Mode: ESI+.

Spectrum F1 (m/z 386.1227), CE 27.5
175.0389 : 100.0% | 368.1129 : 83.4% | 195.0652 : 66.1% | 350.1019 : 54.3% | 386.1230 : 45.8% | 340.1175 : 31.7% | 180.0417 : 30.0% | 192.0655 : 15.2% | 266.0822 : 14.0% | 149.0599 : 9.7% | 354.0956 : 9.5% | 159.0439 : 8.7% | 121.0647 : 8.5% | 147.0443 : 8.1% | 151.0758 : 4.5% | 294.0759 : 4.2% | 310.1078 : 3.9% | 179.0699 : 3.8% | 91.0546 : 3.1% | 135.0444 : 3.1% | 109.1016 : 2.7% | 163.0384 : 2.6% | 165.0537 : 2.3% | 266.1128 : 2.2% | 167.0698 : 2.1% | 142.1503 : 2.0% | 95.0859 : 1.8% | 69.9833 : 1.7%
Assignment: Likely formula C20H19NO7 ([M+H]+, ion C20H20NO7+).
Peak assignments: 386.1230 = C20H20NO7+ precursor; 368.1129 = C20H18NO6+; 350.1019 = C20H16NO5+; 340.1175 = C19H18NO5+; 294.0759 = C17H12NO4+; 266.0822 = C16H12NO3+; 195.0652 = C10H11O4+; 192.0655 = C10H10NO3+; 180.0417 = C9H8O4+•; 175.0389 = C10H7O3+; 159.0439 = C10H7O2+; 151.0758 = C9H11O2+; 149.0599 = C9H9O2+; 147.0443 = C9H7O2+; 121.0647 = C8H9O+
Possible structures for C20H19NO7 [M+H]+ (probability): 0.15 COc1ccc(C(=O)O)c(CN2CCc3cc4c(cc3C2=O)OCO4)c1OC; 0.03 COc1ccc(CN2CCc3cc4c(cc3C2=O)OCO4)c(C(=O)O)c1OC (in silico); 0.82 other

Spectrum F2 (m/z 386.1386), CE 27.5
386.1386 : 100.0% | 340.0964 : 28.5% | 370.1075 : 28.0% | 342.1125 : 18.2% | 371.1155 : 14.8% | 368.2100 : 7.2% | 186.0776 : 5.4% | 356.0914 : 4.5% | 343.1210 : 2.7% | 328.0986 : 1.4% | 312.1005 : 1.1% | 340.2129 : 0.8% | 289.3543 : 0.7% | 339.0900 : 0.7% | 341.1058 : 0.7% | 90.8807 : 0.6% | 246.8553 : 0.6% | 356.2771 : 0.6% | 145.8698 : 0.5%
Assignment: Likely formula C24H19NO4 ([M+H]+, ion C24H20NO4+).
Peak assignments: 386.1386 = C24H20NO4+ precursor; 371.1155 = C23H17NO4+•; 370.1075 = C23H16NO4+; 356.0914 = C22H14NO4+; 342.1125 = C22H16NO3+; 340.0964 = C22H14NO3+
Possible structures for C24H19NO4 [M+H]+ (probability): 0.11 COc1cc2cc3c(c(-c4ccc5nc(C)ccc5c4)c2cc1OC)C(=O)OC3; 0.06 COc1cc2cc3ccoc3c(-c3ccc4[nH]c(C)cc(=O)c4c3)c2cc1OC; 0.83 other

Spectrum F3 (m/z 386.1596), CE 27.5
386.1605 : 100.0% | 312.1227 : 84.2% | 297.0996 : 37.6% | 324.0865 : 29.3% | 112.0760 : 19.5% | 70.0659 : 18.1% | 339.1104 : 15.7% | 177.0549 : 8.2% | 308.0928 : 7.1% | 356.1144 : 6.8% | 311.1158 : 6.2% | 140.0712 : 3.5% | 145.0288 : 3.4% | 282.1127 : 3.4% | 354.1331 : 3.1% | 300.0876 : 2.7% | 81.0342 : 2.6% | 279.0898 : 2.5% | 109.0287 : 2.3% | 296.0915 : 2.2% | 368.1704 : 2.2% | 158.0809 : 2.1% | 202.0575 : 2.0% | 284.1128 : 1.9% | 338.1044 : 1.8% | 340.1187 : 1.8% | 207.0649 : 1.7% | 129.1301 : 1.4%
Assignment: Likely formula C21H23NO6 ([M+H]+, ion C21H24NO6+).
Peak assignments: 386.1605 = C21H24NO6+ precursor; 356.1144 = C19H18NO6+; 339.1104 = C19H17NO5+•; 324.0865 = C18H14NO5+; 312.1227 = C18H18NO4+; 308.0928 = C18H14NO4+; 297.0996 = C17H15NO4+•; 282.1127 = C17H16NO3+; 177.0549 = C10H9O3+; 145.0288 = C9H5O2+; 140.0712 = C7H10NO2+; 112.0760 = C6H10NO+; 70.0659 = C4H8N+

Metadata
Organism listed for the study: Coptis chinensis
Acquired on: Q Exactive
Title: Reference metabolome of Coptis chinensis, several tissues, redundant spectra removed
